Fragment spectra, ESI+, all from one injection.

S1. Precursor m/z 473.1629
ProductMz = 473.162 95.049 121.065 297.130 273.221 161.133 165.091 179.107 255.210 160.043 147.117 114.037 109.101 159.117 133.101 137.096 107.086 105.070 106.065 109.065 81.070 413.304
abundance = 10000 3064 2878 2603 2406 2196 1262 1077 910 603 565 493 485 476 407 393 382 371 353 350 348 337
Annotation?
Mass differences fit C6H8O6 to 297.130. By mass alone: 161.133 C12H17+, 159.117 C12H15+, 147.117 C11H15+, 133.101 C10H13+, 121.065 C8H9O+, 109.101 C8H13+, 107.086 C8H11+, 95.049 C6H7O+. Formula: undetermined. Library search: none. RT = 9.6 min

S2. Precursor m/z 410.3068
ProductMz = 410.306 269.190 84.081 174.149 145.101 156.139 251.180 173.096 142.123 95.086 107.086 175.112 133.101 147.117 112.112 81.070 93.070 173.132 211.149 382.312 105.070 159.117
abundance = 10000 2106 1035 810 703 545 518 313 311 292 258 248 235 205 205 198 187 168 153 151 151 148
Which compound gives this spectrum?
By mass alone: 174.149 C9H20NO2+, 156.139 C9H18NO+, 145.101 C11H13+, 142.123 C8H16NO+, 133.101 C10H13+, 107.086 C8H11+, 95.086 C7H11+, 84.081 C5H10N+. Candidate ion formulas, none certain: C27H40NO2+, score 0.45. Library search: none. RT = 9.0 min

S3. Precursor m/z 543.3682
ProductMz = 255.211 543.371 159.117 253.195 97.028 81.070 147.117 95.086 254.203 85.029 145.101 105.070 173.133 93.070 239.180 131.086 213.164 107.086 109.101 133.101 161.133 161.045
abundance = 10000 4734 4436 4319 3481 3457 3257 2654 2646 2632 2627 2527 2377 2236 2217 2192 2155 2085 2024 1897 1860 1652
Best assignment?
Ion formula probably C33H51O6+. RT = 9.0 min

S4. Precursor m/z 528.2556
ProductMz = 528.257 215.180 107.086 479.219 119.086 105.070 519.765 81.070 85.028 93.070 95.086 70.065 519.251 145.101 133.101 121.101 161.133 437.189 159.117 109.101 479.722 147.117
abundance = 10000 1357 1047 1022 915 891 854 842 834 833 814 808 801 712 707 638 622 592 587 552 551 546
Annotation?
By mass alone: 119.086 C9H11+, 107.086 C8H11+, 105.070 C8H9+, 95.086 C7H11+, 93.070 C7H9+, 85.028 C4H5O2+, 81.070 C6H9+, 70.065 C4H8N+. Formula: undetermined. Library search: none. RT = 9.3 min

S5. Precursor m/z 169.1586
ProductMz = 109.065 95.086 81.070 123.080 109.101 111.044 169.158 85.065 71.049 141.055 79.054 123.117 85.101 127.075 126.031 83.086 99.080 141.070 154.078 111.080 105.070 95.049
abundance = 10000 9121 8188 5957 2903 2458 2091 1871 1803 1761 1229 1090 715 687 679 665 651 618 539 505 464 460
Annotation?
Mass differences fit C2H6O to 123.117. Ion formula probably C11H21O+. The call may need more than this one scan. RT = 9.7 min

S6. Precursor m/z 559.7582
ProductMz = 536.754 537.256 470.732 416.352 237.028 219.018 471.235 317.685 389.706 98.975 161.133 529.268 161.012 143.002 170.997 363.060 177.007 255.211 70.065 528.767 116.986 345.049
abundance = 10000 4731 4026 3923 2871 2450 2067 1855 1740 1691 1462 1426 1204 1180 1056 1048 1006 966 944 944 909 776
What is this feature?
By mass alone: 161.133 C12H17+, 70.065 C4H8N+. Formula: undetermined. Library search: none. RT = 8.6 min

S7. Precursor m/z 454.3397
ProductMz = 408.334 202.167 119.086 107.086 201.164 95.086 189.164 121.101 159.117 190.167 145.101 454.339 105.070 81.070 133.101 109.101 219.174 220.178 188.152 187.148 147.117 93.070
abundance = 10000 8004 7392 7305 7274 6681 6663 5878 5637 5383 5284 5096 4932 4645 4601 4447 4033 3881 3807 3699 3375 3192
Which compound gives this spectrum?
Mass differences fit CH2O2 to 408.334. C30H45O3+; most likely C30H46O4 as [M+H-H2O]+. No structure assigned. Likely class: Prenol lipids. What was isolated is the M+1 isotope of that ion. RT = 11.2 min

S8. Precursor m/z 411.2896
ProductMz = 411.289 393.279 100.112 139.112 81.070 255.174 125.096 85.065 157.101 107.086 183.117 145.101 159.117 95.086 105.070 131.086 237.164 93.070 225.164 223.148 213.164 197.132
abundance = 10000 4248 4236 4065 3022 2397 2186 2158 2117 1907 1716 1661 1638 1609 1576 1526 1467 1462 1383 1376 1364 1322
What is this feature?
Mass differences fit H2O to 393.279. By mass alone: 157.101 C12H13+, 145.101 C11H13+, 139.112 C9H15O+, 125.096 C8H13O+, 107.086 C8H11+, 100.112 C6H14N+, 85.065 C5H9O+, 81.070 C6H9+. Formula: undetermined. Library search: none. RT = 8.7 min

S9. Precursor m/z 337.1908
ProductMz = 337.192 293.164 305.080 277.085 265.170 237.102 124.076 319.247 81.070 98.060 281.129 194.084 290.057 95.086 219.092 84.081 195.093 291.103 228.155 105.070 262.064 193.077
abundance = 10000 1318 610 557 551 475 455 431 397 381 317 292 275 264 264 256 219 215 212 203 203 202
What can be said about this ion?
Mass differences fit C4H8 to 281.129. Ion formula probably C21H25N2O2+. RT = 8.9 min

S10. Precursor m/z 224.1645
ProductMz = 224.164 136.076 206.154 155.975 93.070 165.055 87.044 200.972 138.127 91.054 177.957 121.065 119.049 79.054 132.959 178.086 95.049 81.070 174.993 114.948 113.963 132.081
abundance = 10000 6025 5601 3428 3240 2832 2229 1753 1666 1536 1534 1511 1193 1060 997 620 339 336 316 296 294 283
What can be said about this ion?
Mass differences fit H2O to 206.154. C13H22NO2+; most likely C13H21NO2 as [M+H]+. No structure assigned. RT = 11.5 min.
Possible structures for C13H21NO2 [M+H]+ (probability): 4-[1-hydroxy-2-(pentylamino)ethyl]phenol, CCCCCNCC(O)c1ccc(O)cc1 (in silico) 0.11; 4-[1-hydroxy-2-(pentan-2-ylamino)ethyl]phenol, CCCC(C)NCC(O)c1ccc(O)cc1 0.04; 3-[(1R)-1-hydroxy-2-[[(2R)-pentan-2-yl]amino]ethyl]phenol, CCCC(C)NCC(O)c1cccc(O)c1 0.03; other 0.82

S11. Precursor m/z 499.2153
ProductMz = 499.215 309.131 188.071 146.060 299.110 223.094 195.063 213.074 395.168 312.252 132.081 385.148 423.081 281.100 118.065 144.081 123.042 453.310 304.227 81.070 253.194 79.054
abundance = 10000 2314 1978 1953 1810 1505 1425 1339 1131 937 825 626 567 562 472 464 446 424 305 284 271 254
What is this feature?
C22H36NaO11+; most likely C22H36O11 as [M+Na]+. No structure assigned. Likely class: Carboxylic acids and derivatives. A better scan would help confirm this. RT = 10.7 min.
Possible structures for C22H36O11 [M+Na]+ (probability): CCOC(=O)CC(C)OC(=O)CC(C)OC(=O)CC(C)OC(=O)CC(C)OC(=O)CC(C)O (in silico) 0.18; other 0.82

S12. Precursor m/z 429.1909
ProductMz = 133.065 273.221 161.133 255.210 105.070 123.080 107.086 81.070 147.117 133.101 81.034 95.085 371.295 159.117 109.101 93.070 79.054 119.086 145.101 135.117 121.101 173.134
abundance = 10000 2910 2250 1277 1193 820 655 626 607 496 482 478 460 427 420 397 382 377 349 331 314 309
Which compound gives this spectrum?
Ion formula probably C24H29O7+. Another ion of the same compound would help confirm this. RT = 10.2 min

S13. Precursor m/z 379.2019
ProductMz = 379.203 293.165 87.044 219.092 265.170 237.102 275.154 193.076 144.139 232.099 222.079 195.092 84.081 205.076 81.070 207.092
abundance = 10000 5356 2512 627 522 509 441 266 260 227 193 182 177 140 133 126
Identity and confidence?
C23H27N2O3+; most likely C23H26N2O3 as [M+H]+. No structure assigned. RT = 9.0 min

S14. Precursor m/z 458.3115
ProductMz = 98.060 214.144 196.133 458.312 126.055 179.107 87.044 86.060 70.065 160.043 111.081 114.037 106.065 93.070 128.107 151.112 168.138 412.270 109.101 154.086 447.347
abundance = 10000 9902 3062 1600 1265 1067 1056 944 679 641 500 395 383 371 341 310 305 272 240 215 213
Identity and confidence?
Ion formula probably C24H44NO7+. A better scan would help confirm this. RT = 9.1 min

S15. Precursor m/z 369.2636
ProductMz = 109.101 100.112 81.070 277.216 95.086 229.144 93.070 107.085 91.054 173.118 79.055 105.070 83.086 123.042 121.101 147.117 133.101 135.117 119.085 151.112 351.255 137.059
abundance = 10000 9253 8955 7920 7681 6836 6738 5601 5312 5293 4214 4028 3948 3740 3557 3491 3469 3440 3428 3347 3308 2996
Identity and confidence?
Ion formula probably C21H37O5+. RT = 10.9 min

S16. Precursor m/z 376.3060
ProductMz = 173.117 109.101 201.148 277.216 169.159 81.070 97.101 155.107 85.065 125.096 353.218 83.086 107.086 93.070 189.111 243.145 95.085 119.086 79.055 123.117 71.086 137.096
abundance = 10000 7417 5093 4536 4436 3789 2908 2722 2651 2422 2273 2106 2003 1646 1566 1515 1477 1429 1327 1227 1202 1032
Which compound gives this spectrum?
C20H42NO5+; most likely C20H38O5 as [M+NH4]+. No structure assigned. RT = 11.2 min

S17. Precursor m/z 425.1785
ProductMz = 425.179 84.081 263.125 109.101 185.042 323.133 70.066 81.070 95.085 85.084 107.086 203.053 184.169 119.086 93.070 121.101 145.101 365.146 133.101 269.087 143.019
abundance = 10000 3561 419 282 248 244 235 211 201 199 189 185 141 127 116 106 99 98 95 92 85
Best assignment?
Mass differences fit C6H10O5 to 263.125. By mass alone: 109.101 C8H13+, 107.086 C8H11+, 95.085 C7H11+, 84.081 C5H10N+, 81.070 C6H9+, 70.066 C4H8N+. Formula: undetermined. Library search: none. RT = 9.3 min

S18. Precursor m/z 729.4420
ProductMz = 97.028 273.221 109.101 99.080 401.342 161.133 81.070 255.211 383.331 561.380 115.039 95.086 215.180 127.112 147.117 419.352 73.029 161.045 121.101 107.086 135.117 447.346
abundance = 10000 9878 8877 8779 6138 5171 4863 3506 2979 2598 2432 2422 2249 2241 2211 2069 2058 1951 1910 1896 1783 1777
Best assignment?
Ion formula probably C38H65O13+. RT = 8.8 min

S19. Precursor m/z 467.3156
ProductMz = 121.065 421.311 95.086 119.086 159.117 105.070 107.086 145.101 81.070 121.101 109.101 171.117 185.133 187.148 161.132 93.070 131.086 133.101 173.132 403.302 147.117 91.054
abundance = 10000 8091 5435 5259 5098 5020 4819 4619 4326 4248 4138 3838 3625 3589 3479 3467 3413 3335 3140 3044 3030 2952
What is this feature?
Mass differences fit CH2O2 to 421.311. By mass alone: 159.117 C12H15+, 145.101 C11H13+, 121.065 C8H9O+, 119.086 C9H11+, 107.086 C8H11+, 105.070 C8H9+, 95.086 C7H11+, 81.070 C6H9+. Formula: undetermined. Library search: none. RT = 9.7 min

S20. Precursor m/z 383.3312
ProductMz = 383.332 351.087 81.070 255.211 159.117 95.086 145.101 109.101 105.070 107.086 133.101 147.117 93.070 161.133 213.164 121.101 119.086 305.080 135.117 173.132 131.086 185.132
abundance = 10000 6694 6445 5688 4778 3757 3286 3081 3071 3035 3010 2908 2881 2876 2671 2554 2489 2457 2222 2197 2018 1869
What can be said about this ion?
The ion is C27H43O+. RT = 8.9 min

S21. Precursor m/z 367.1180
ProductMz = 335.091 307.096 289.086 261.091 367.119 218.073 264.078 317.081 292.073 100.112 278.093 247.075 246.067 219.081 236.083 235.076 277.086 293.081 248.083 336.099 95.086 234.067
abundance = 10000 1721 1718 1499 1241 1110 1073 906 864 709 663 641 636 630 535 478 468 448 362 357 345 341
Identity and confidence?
Mass differences fit CH4O to 335.091, C2H4O2 to 307.096. C21H19O6+; most likely C21H18O6 as [M+H]+. No structure assigned. RT = 9.0 min

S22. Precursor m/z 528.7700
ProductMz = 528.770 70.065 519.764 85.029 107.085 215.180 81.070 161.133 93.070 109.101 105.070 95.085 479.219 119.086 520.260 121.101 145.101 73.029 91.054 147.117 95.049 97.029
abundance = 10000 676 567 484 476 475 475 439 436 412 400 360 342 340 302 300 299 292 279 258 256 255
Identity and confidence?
By mass alone: 161.133 C12H17+, 109.101 C8H13+, 107.085 C8H11+, 105.070 C8H9+, 93.070 C7H9+, 85.029 C4H5O2+, 81.070 C6H9+, 70.065 C4H8N+. Formula: undetermined. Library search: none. RT = 9.3 min

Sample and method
Source: Solanum lycopersicum
Acquired on: Q Exactive
Sample: extract: methanol-water (1:1); material: Roots; method: Scherzo column, positive ESI, Q Exactive
Study: Tomato Endophyte Positive Mode
